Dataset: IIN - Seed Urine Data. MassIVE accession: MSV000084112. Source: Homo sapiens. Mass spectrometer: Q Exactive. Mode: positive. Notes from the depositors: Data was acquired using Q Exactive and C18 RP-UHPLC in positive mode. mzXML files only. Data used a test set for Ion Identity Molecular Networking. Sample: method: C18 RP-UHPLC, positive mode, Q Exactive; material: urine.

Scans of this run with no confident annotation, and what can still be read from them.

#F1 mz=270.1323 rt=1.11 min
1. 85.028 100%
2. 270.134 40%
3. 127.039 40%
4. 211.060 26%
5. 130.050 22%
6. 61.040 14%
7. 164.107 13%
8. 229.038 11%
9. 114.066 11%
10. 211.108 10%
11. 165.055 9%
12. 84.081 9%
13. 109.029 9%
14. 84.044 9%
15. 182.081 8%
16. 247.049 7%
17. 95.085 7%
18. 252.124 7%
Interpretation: Precursor loses C3H9N to 211.060. Main product ions: 211.060 C10H11O5+, 130.050 C5H8NO3+, 127.039 C6H7O3+, 85.028 C4H5O2+. Ion C13H20NO5+, likely [M+H]+ of C13H19NO5; structure open. Estimated probability 0.71.

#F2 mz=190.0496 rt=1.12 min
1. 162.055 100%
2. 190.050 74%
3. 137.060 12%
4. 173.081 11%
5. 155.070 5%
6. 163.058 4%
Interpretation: Precursor loses CO to 162.055. Tentatively Kynurenic acid, O=C(O)c1cc(=O)c2ccccc2[nH]1 (C10H7NO3, [M+H]+). Estimated probability 0.63.
Chance of each structure for C10H7NO3 [M+H]+: Kynurenic acid, O=C(O)c1cc(=O)c2ccccc2[nH]1 0.63; 8-hydroxy-2-quinolinecarboxylic acid, O=C(O)c1ccc2cccc(O)c2n1 0.06; other 0.31

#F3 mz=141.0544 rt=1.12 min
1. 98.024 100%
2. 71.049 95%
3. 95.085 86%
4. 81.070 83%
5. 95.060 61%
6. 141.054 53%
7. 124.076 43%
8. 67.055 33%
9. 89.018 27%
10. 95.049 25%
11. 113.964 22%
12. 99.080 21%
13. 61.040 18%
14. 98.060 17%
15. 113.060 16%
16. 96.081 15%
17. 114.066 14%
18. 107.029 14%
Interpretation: Precursor loses CO to 113.060, CH2O2 to 95.049, C2H2O3 to 67.055. Ion formula probably C7H9O3+.

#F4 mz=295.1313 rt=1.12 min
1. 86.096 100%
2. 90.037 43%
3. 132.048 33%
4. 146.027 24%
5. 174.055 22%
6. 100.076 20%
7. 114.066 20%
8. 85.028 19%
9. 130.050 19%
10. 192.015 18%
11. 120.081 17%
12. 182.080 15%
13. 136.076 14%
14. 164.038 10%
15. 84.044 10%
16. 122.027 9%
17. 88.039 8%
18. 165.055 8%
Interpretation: Small ions: 136.076 C8H10NO+, 130.050 C5H8NO3+, 120.081 C8H10N+, 88.039 C3H6NO2+, 86.096 C5H12N+, 85.028 C4H5O2+, 84.044 C4H6NO+. Possible markers: 120.081 (phenylalanine immonium), 86.096 (leucine or isoleucine immonium). Tentative formulas, best first: C11H23N2O5S+ (85% of fragment height). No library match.

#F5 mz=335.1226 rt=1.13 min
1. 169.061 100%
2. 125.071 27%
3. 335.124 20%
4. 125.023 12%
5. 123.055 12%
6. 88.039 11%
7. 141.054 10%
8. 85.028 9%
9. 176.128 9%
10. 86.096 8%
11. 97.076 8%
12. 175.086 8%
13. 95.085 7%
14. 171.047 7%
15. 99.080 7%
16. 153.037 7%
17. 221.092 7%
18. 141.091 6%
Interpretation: Small ions: 169.061 C7H9N2O3+, 125.071 C6H9N2O+, 125.023 C6H5O3+, 97.076 C5H9N2+, 95.085 C7H11+, 88.039 C3H6NO2+, 86.096 C5H12N+, 85.028 C4H5O2+. Tentative formulas, best first: C16H19N2O6+ (88% of fragment height). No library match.

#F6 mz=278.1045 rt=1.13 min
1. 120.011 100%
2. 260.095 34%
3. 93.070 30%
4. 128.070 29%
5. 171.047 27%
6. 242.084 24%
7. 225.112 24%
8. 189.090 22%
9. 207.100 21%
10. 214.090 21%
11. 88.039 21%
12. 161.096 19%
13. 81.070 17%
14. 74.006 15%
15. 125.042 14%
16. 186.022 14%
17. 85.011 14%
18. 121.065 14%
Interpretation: Precursor loses H2O to 260.095, 2 H2O to 242.084, CH2O2 + H2O to 214.090. Fragment formulas: 260.095 C11H18NO4S+, 128.070 C6H10NO2+, 120.011 C3H6NO2S+, 93.070 C7H9+. Ion formula probably C11H20NO5S+. Estimated probability 0.61.

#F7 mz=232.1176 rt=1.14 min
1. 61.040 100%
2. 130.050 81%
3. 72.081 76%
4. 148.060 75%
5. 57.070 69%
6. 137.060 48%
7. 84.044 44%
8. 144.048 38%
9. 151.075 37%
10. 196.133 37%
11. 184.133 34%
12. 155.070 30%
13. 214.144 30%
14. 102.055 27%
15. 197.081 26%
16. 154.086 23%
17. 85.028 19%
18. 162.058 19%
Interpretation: Precursor loses H2O + NH3 to 197.081. Main product ions: 148.060 C5H10NO4+, 137.060 C8H9O2+, 130.050 C5H8NO3+, 84.044 C4H6NO+, 72.081 C4H10N+, 57.070 C4H9+. Ion C10H18NO5+, likely [M+H]+ of C10H17NO5; structure open. Estimated probability 0.98.
Chance of each structure for C10H17NO5 [M+H]+: CC(C)CC(=O)NC(CCC(=O)O)C(=O)O 0.19; 2-(2-methylbutanoylamino)pentanedioic acid, CCC(C)C(=O)NC(CCC(=O)O)C(=O)O 0.10; other 0.71

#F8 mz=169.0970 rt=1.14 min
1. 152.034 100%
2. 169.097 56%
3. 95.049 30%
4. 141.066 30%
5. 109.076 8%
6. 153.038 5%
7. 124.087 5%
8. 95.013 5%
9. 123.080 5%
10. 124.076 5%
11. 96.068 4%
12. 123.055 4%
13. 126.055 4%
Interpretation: Precursor loses C2H4 to 141.066. Fragments: 141.066 C6H9N2O2+, 109.076 C6H9N2+, 95.049 C6H7O+, 95.013 C5H3O2+. Ion C8H13N2O2+, likely [M+H]+ of C8H12N2O2; structure open.

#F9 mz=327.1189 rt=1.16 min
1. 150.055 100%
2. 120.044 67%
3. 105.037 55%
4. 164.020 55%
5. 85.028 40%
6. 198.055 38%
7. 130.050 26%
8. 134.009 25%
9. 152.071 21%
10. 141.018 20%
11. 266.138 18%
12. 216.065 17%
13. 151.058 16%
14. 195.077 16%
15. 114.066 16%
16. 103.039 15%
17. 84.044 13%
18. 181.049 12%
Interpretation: Precursor loses C5H8O4 to 195.077. Ion C14H19N2O7+, likely [M+H]+ of C14H18N2O7; structure open. Estimated probability 0.76.

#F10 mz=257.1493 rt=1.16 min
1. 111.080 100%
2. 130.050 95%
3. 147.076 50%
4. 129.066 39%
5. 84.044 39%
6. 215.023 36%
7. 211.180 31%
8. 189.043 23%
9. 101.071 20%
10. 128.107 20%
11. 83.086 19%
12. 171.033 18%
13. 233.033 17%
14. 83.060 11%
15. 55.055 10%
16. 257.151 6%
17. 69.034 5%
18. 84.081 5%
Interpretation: Precursor loses C5H7NO3 to 128.107. Assigned ions: 147.076 C5H11N2O3+, 130.050 C5H8NO3+, 129.066 C5H9N2O2+, 111.080 C7H11O+, 101.071 C4H9N2O+, 84.044 C4H6NO+. Ion C12H21N2O4+, likely [M+H]+ of C12H20N2O4; structure open. Likely class: Carboxylic acids and derivatives. Estimated probability 0.71.
Chance of each structure for C12H20N2O4 [M+H]+: N(2)-[(2E)-3-methylhex-2-enoyl]-glutamine, CCCC(C)=CC(=O)NC(CCC(N)=O)C(=O)O 0.17; 5-amino-2-(hept-2-enoylamino)-5-oxopentanoic acid, CCCCC=CC(=O)NC(CCC(N)=O)C(=O)O (in silico) 0.06; other 0.77

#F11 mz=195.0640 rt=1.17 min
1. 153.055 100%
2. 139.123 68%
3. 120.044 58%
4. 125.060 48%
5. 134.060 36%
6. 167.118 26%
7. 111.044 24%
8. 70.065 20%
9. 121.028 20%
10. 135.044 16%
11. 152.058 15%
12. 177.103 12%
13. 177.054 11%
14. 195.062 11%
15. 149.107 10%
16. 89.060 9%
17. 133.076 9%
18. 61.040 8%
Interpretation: Precursor loses H2O to 177.054, C2H2O to 153.055, HNCO to 152.058, C2H4O2 to 135.044. Small ions: 89.060 C4H9O2+. No formula scored well. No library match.

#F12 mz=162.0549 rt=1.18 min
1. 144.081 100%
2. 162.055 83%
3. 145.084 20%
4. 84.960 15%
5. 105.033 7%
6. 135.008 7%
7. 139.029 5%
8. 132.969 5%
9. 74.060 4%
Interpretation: The ion is C9H8NO2+. This scan alone may not settle the call. Much of the strong signal is not assigned to this ion.

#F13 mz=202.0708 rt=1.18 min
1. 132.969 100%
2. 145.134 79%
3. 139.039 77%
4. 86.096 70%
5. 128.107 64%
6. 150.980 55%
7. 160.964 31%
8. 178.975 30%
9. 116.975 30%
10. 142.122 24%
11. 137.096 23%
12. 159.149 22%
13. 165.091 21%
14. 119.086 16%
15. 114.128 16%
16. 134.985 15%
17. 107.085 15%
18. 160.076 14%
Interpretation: The ion is C8H12NO5+. This ion alone may not settle the call. Much of the strong signal is not assigned to this ion.

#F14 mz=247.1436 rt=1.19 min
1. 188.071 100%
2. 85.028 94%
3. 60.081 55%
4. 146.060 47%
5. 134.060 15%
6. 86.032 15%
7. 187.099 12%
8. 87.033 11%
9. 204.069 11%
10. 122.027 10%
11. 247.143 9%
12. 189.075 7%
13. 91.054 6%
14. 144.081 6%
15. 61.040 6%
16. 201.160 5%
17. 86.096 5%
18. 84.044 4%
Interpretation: Precursor loses C3H9N to 188.071. Assigned ions: 188.071 C11H10NO2+, 146.060 C9H8NO+, 85.028 C4H5O2+, 60.081 C3H10N+. Likely Hypaphorine, C[N+](C)(C)C(Cc1c[nH]c2ccccc12)C(=O)O (C14H19N2O2, [M]+). Estimated probability 0.85.
Chance of each structure for C14H19N2O2 [M]+: Hypaphorine, C[N+](C)(C)C(Cc1c[nH]c2ccccc12)C(=O)O 0.85; other 0.15

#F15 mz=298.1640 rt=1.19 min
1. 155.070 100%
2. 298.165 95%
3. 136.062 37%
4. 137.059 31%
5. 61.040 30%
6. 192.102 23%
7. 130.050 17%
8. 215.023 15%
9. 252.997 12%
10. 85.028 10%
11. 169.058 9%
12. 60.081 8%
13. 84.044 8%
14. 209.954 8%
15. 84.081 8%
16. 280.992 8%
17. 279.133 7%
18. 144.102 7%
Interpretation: Small ions: 130.050 C5H8NO3+, 85.028 C4H5O2+, 84.081 C5H10N+, 84.044 C4H6NO+, 60.081 C3H10N+. No formula scored well. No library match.

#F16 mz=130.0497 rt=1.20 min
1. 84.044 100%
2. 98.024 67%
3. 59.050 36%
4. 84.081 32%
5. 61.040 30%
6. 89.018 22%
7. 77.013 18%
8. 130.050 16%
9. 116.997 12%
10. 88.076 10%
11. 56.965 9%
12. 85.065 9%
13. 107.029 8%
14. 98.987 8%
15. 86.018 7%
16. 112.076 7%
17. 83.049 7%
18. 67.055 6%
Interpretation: Precursor loses CH4O to 98.024, CH2O2 to 84.044. Peaks explained: 98.024 C4H4NO2+, 84.044 C4H6NO+, 59.050 C3H7O+. Ion C5H8NO3+, likely [M+H]+ of C5H7NO3; structure open. Estimated probability 0.83.

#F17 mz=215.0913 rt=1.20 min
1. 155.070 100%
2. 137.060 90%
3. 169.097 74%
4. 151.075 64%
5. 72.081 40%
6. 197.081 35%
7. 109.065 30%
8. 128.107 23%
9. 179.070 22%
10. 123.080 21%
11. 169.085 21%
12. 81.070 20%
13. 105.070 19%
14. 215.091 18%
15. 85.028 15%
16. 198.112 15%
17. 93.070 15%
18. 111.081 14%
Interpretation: Precursor loses H2O to 197.081, 2 H2O to 179.070, C2H4O2 to 155.070, CH2O2 + H2O to 151.075. Ion C10H15O5+, likely [M+H]+ of C10H14O5; structure open. Estimated probability 0.79.

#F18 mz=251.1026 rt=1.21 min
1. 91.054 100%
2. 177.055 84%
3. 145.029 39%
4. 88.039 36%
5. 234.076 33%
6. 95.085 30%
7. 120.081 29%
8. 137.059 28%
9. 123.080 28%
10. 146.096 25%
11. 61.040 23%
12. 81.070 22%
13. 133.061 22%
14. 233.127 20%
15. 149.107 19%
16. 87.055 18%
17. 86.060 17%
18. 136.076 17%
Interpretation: Precursor loses NH3 to 234.076. Fragments: 234.076 C12H12NO4+, 177.055 C10H9O3+, 145.029 C9H5O2+, 95.085 C7H11+, 91.054 C7H7+, 88.039 C3H6NO2+. Tentatively 4-amino-4-oxo-2-[(2-phenylacetyl)amino]butanoic acid, NC(=O)CC(NC(=O)Cc1ccccc1)C(=O)O or a related isomer (C12H14N2O4, [M+H]+). Likely class: Carboxylic acids and derivatives. Estimated probability 0.51.
Chance of each structure for C12H14N2O4 [M+H]+: 4-amino-4-oxo-2-[(2-phenylacetyl)amino]butanoic acid, NC(=O)CC(NC(=O)Cc1ccccc1)C(=O)O 0.41; 2-amino-4-oxo-4-[(2-phenylacetyl)amino]butanoic acid, NC(CC(=O)NC(=O)Cc1ccccc1)C(=O)O 0.07; other 0.52

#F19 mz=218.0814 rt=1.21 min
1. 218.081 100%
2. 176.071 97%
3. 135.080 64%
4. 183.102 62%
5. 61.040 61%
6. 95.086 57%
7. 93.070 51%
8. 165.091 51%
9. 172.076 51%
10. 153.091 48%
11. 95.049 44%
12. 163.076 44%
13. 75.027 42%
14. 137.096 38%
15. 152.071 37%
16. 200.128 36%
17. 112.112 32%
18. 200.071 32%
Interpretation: Precursor loses H2O to 200.071, C2H2O to 176.071, CH2O2 to 172.076. The ion is C12H12NO3+. This scan alone may not settle the call.

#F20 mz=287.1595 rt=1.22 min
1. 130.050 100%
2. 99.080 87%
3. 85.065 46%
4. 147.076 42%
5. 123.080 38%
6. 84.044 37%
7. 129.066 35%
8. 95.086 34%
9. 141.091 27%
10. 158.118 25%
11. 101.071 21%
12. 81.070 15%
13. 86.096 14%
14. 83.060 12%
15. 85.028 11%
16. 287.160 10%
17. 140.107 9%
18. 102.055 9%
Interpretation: Precursor loses C5H7NO3 to 158.118. Fragment formulas: 147.076 C5H11N2O3+, 130.050 C5H8NO3+, 123.080 C8H11O+, 99.080 C6H11O+, 85.065 C5H9O+, 84.044 C4H6NO+. Ion C13H23N2O5+, likely [M+H]+ of C13H22N2O5; structure open. Likely class: Carboxylic acids and derivatives. Estimated probability 0.81.

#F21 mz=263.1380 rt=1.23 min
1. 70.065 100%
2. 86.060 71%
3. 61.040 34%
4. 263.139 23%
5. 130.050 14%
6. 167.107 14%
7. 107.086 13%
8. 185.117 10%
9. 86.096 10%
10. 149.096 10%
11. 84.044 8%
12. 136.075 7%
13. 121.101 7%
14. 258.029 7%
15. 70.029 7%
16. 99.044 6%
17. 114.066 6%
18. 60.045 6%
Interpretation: Ion formula probably C14H19N2O3+. This scan alone may not settle the call. Estimated probability 0.73.

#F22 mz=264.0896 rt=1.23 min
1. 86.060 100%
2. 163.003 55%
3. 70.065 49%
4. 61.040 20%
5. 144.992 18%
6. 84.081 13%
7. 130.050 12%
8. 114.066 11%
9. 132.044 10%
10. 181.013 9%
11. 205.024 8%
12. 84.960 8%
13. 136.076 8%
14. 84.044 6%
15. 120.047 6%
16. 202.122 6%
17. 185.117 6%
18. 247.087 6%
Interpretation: Small ions: 130.050 C5H8NO3+, 86.060 C4H8NO+, 84.081 C5H10N+, 84.044 C4H6NO+, 70.065 C4H8N+. Possible markers: 70.065 (proline immonium). No formula scored well. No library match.

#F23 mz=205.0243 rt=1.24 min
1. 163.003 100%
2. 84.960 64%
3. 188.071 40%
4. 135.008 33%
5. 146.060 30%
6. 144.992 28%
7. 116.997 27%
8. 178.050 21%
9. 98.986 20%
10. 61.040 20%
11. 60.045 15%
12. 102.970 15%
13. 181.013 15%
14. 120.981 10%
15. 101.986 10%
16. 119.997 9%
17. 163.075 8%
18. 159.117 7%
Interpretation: Likely calcium adduct ion: CaC3H9N4O4+. Estimated probability 0.65.

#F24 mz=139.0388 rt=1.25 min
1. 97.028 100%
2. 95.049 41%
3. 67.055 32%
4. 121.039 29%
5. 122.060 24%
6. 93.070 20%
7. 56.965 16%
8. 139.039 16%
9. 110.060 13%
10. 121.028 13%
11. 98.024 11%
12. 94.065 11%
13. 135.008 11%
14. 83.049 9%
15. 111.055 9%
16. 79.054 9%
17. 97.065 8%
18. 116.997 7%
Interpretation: Precursor loses H2O to 121.028, C2H2O to 97.028, CO2 to 95.049. Fragments: 97.028 C5H5O2+, 95.049 C6H7O+, 67.055 C5H7+. Ion C7H7O3+, likely [M+H]+ of C7H6O3; structure open. Estimated probability 0.75.
Chance of each structure for C7H6O3 [M+H]+: 4-Hydroxybenzoic acid, O=C(O)c1ccc(O)cc1 0.07; Salicylic acid, O=C(O)c1ccccc1O 0.05; 5-(2-oxopropylidene)furan-2-one, CC(=O)C=C1C=CC(=O)O1 0.04; other 0.84

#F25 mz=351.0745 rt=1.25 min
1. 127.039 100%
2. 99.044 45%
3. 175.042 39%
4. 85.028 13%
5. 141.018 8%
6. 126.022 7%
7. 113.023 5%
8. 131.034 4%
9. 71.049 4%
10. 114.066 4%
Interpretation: Precursor loses C6H8O6 to 175.042. Small ions: 113.023 C5H5O3+, 85.028 C4H5O2+. No formula scored well. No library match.
